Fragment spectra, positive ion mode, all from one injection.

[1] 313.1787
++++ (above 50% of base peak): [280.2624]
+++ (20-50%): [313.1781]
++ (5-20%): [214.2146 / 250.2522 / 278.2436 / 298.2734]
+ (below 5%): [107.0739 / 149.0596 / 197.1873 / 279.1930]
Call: Tentative composition C15H30NaO3S+. Another ion of the same compound would help confirm this. Some main peaks are unassigned, so the spectrum may be mixed. It comes off at 282 s.

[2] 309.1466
++++ (above 50% of base peak): [309.1461 [C20H21O3+ precursor]]
+++ (20-50%): [137.0586 [C8H9O2+] / 161.0581 [C10H9O2+] / 179.0656 / 235.0737 [C16H11O2+ (C4H10O lost)] / 249.1280 [C18H17O+ (C2H4O2 lost)] / 273.1900]
++ (5-20%): [107.0469 [C7H7O+] / 185.0942 [C13H13O+] / 267.1014 [C17H15O3+ (C3H6 lost)]]
Call: Tentative composition C20H21O3+. A better scan would help confirm this. It comes off at 285 s.

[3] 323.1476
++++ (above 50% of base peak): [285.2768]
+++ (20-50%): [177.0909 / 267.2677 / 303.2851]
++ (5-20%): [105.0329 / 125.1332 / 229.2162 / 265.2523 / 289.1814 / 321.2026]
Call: Tentative composition C17H23O6+. A better scan would help confirm this. Some main peaks are unassigned, so the spectrum may be mixed. It comes off at 285 s.

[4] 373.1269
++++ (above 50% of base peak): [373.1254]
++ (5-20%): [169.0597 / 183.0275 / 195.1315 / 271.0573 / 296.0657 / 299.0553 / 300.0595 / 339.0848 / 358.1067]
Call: Tentative composition C20H21O7+. A better scan would help confirm this. It comes off at 294 s.

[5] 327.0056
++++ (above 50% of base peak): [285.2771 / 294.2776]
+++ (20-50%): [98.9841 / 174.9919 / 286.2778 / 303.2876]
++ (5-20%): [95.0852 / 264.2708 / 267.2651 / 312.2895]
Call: Tentative composition C9H19Cl3O4P+. A better scan would help confirm this. Some main peaks are unassigned, so the spectrum may be mixed. It comes off at 294 s.

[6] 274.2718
++++ (above 50% of base peak): [256.2617 [C16H34NO+ (H2O lost)] / 274.2713 [C16H36NO2+ precursor]]
+++ (20-50%): [257.2642]
++ (5-20%): [135.1194 / 182.0255 / 212.2309 / 226.2511 [C15H32N+ (CH4O2 lost)] / 227.2547 / 238.2522 [C16H32N+ (2 H2O lost)] / 258.2477]
Call: Tentative composition C16H36NO2+. It comes off at 295 s.

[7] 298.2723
++++ (above 50% of base peak): [257.2465 [C16H33O2+ (C2H3N lost)] / 280.2625 [C18H34NO+ (H2O lost)]]
+++ (20-50%): [275.2565 / 281.2636]
++ (5-20%): [135.0801 [C9H11O+] / 166.1209 / 187.1669 [C11H23O2+] / 239.2349 [C16H31O+ (C2H5NO lost)] / 258.2492 / 296.1606]
Call: Tentative composition C18H36NO2+. It comes off at 298 s.

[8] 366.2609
++++ (above 50% of base peak): [348.2520 [C21H34NO3+ (H2O lost)]]
+++ (20-50%): [349.2520 / 366.2617 [C21H36NO4+ precursor]]
++ (5-20%): [119.0810 / 132.0656 [C5H10NO3+] / 153.0809 / 170.0822 [C8H12NO3+] / 212.1283 [C11H18NO3+] / 347.2229 / 347.3118]
Call: Tentative composition C21H36NO4+. A better scan would help confirm this. It comes off at 300 s.

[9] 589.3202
++++ (above 50% of base peak): [227.1266 [C12H19O4+] / 383.2031 [C20H31O7+] / 401.2146 [C20H33O8+] / 415.2274 [C21H35O8+] / 553.2955 [C29H45O10+ (2 H2O lost)] / 571.3086 [C29H47O11+ (H2O lost)]]
+++ (20-50%): [213.1123 [C11H17O4+] / 397.2190 [C21H33O7+] / 416.2339 / 572.3115]
Call: Tentative composition C29H49O12+. It comes off at 301 s.

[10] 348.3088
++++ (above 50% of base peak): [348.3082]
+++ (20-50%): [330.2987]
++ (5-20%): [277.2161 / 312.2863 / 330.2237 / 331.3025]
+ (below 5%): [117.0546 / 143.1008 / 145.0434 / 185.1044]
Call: Tentative composition C19H42NO4+. Another ion of the same compound would help confirm this. It comes off at 302 s.

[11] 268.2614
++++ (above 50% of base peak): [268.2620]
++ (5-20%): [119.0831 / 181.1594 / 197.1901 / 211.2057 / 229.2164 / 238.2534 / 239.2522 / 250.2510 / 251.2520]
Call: Tentative composition C17H34NO+. A better scan would help confirm this. It comes off at 303 s.

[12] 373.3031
++++ (above 50% of base peak): [254.2465 [C16H32NO+] / 373.3039 [C20H41N2O4+ precursor]]
+++ (20-50%): [356.2108 / 357.2150]
++ (5-20%): [255.2501 / 328.1906 / 340.1776]
+ (below 5%): [327.3038 / 341.1838 / 371.3241]
Call: Likely CCCCCCCCCCCCCC(=O)NCCN(CCO)CC(=O)O or a close isomer (C20H40N2O4, [M+H]+). A better scan would help confirm this. It comes off at 306 s.
Candidates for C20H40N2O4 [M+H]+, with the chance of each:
- 72% CCCCCCCCCCCCCC(=O)NCCN(CCO)CC(=O)O
- 28% none of these

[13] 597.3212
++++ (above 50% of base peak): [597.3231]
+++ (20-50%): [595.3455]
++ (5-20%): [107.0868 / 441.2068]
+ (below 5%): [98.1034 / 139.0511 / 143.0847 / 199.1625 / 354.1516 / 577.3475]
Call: Ion formula C29H50NaO11+; adduct and structure open. Another ion of the same compound would help confirm this. It comes off at 306 s.

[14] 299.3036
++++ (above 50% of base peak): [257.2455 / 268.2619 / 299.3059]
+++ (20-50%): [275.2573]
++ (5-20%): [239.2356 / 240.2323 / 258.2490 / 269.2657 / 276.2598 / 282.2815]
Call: Tentative composition C18H39N2O+. A better scan would help confirm this. It comes off at 306 s.

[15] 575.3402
++++ (above 50% of base peak): [227.1265 [C12H19O4+] / 387.2368 [C20H35O7+] / 557.3312 [C29H49O10+ (H2O lost)]]
+++ (20-50%): [369.2263 [C20H33O6+] / 388.2368 / 399.2337 [C21H35O7+] / 415.2341 [C21H35O8+] / 539.3190 [C29H47O9+ (2 H2O lost)] / 558.3364]
++ (5-20%): [540.3214]
Call: Likely formula C29H50O11 ([M+H]+, ion C29H51O11+). Class: Glycerolipids. It comes off at 307 s.

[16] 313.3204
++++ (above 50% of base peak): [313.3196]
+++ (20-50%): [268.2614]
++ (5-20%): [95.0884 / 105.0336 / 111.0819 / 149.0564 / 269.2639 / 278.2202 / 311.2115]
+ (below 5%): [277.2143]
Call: Tentative composition C19H41N2O+. A better scan would help confirm this. It comes off at 308 s.

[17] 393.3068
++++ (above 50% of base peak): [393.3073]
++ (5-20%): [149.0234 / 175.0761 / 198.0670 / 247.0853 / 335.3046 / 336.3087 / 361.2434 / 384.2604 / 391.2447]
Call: Tentative composition C21H42N2NaO3+. Another ion of the same compound would help confirm this. It comes off at 310 s.

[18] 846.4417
++++ (above 50% of base peak): [415.2101]
+++ (20-50%): [119.0849 [C9H11+] / 416.2137 / 432.2379 / 437.1914]
++ (5-20%): [107.0847 [C8H11+] / 135.0789 [C9H11O+] / 417.2150 / 433.2429 / 438.1962]
Call: Tentative composition C48H64NO12+. Another ion of the same compound would help confirm this. It comes off at 310 s.

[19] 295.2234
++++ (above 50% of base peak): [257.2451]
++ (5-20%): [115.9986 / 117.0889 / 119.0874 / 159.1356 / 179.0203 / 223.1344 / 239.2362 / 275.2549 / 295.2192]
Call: Tentative composition C18H31O3+. A better scan would help confirm this. Some main peaks are unassigned, so the spectrum may be mixed. It comes off at 312 s.

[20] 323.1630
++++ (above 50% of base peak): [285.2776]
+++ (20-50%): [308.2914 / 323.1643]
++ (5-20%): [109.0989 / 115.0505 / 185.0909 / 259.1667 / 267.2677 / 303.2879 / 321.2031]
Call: Tentative composition C21H23O3+. A better scan would help confirm this. Some main peaks are unassigned, so the spectrum may be mixed. It comes off at 314 s.

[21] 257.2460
++++ (above 50% of base peak): [257.2440 [C16H33O2+ precursor]]
++ (5-20%): [91.0511 / 111.1163 [C8H15+] / 115.0754 [C6H11O2+] / 117.0919 [C6H13O2+] / 131.1053 [C7H15O2+] / 139.1118 [C9H15O+] / 153.1254 / 159.1357 [C9H19O2+ (C7H14 lost)] / 201.1830 [C12H25O2+ (C4H8 lost)]]
Call: Tentative composition C16H33O2+. It comes off at 316 s.

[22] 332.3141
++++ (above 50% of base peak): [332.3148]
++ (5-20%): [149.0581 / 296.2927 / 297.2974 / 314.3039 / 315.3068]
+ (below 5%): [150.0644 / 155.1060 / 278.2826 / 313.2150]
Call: Tentative composition C19H42NO3+. A better scan would help confirm this. It comes off at 320 s.

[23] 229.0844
++++ (above 50% of base peak): [151.0374 [C8H7O3+ (C6H6 lost)] / 229.0846 [C14H13O3+ precursor]]
+++ (20-50%): [105.0336 [C7H5O+]]
++ (5-20%): [93.0751 / 106.0375 / 106.0646 / 108.0209 / 128.9502 / 145.9282 / 152.0403]
Call: Likely formula C14H12O3 ([M+H]+, ion C14H13O3+). It comes off at 321 s.
Candidates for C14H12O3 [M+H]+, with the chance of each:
- 24% oxybenzone, COc1ccc(C(=O)c2ccccc2)c(O)c1
- 76% none of these

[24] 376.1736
++++ (above 50% of base peak): [149.0593 [C9H9O2+ from *CCOC(=O)c1ccccc1]]
+++ (20-50%): [105.0322 [C7H5O+ benzoyl]]
++ (5-20%): [125.0930 / 194.1273 / 253.0965 / 329.1946 / 331.2120 / 343.2447 / 373.3096 / 374.3167]
Call: [M+NH4]+ of C20H22O6, probably Triethylene glycol dibenzoate, O=C(OCCOCCOCCOC(=O)c1ccccc1)c1ccccc1. Class: Benzene and substituted derivatives. A better scan would help confirm this. It comes off at 324 s.
Candidates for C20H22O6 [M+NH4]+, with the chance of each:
- 86% Triethylene glycol dibenzoate, O=C(OCCOCCOCCOC(=O)c1ccccc1)c1ccccc1
- 14% none of these

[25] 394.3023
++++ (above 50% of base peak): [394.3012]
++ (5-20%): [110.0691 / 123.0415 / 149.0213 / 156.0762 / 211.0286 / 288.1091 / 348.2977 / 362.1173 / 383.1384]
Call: Tentative composition C22H40N3O3+. A better scan would help confirm this. It comes off at 324 s.

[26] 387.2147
++++ (above 50% of base peak): [191.1057 [C12H15O2+]]
+++ (20-50%): [173.0943 [C12H13O+] / 237.1469 [C14H21O3+]]
++ (5-20%): [192.1093 / 201.1457 [C11H21O3+] / 238.1485 / 254.2472 / 282.2787 / 371.2495 / 385.2389]
Call: Tentatively CCOCC(O)COc1ccc(C(C)(C)c2ccc(OCC3CO3)cc2)cc1 (C23H30O5, [M+H]+). It comes off at 327 s.
Candidates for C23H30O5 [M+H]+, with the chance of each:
- 69% CCOCC(O)COc1ccc(C(C)(C)c2ccc(OCC3CO3)cc2)cc1
- 31% none of these

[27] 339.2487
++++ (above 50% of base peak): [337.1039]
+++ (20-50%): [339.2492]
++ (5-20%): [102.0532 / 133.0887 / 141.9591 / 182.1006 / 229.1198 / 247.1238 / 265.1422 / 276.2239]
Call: Tentative composition C18H36NaO4+. A better scan would help confirm this. Some main peaks are unassigned, so the spectrum may be mixed. It comes off at 328 s.

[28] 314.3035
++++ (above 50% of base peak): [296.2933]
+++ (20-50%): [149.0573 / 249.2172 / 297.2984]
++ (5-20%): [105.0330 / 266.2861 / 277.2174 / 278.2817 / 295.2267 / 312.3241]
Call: Tentative composition C19H40NO2+. Some main peaks are unassigned, so the spectrum may be mixed. It comes off at 331 s.

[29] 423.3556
++++ (above 50% of base peak): [320.2932 [C21H38NO+]]
++ (5-20%): [321.2958 / 322.2995 / 421.3261 / 423.3575 [C25H47N2O3+ precursor]]
+ (below 5%): [107.0189 / 119.0896 / 156.0011 / 169.1191 / 310.1610]
Call: Tentative composition C25H47N2O3+. A better scan would help confirm this. It comes off at 334 s.
Candidates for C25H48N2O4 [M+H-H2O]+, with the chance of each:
- 24% CCCCCCC(O)CC=CCCCCCCCC(=O)NCCC[N+](C)(C)CC(=O)[O-]
- 76% none of these

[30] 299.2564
++++ (above 50% of base peak): [257.2457 [C16H33O2+ (C2H2O lost)]]
+++ (20-50%): [239.2331 [C16H31O+ (C2H4O2 lost)] / 258.2489 / 275.2576]
++ (5-20%): [95.0840 [C7H11+] / 103.0751 [C5H11O2+] / 155.1397 / 240.2356 / 276.2541 / 281.2480 [C18H33O2+ (H2O lost)]]
Call: Tentative composition C18H35O3+. It comes off at 334 s.
Candidates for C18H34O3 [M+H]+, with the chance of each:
- 24% FA 18:1+1O, CCCCCCCCC1OC1CCCCCCCC(=O)O
- 3% 10-Oxooctadecanoic acid, CCCCCCCCC(=O)CCCCCCCCC(=O)O
- 73% none of these

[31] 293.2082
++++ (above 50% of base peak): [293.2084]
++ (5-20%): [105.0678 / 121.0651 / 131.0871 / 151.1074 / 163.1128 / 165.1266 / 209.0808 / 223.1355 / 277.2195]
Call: Ion formula C18H29O3+; adduct and structure open. A better scan would help confirm this. It comes off at 335 s.

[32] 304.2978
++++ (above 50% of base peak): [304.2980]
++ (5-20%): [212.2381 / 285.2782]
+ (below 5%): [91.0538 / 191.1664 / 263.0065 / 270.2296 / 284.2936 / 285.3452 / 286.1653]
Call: Ion formula C21H38N+; adduct and structure open. A better scan would help confirm this. It comes off at 335 s.

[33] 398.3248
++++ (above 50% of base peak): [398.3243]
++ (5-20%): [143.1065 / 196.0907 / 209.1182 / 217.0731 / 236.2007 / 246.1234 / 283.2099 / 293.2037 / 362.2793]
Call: Tentative composition C23H44NO4+. A better scan would help confirm this. It comes off at 338 s.

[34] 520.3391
++++ (above 50% of base peak): [520.3397 [C26H51NO7P+ precursor]]
+++ (20-50%): [184.0733]
++ (5-20%): [124.9979 [C2H6O4P+] / 145.0156 / 225.1375 / 287.1649 / 485.3214 / 502.3296 [C26H49NO6P+ (H2O lost)] / 503.3203 / 518.3895]
Call: Tentative composition C26H51NO7P+. It comes off at 340 s.

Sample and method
Organism or sample type: Homo sapiens
MS platform: maXis
Preparation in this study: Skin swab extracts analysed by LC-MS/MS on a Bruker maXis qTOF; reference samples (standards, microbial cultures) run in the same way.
Material: skin swab
Title: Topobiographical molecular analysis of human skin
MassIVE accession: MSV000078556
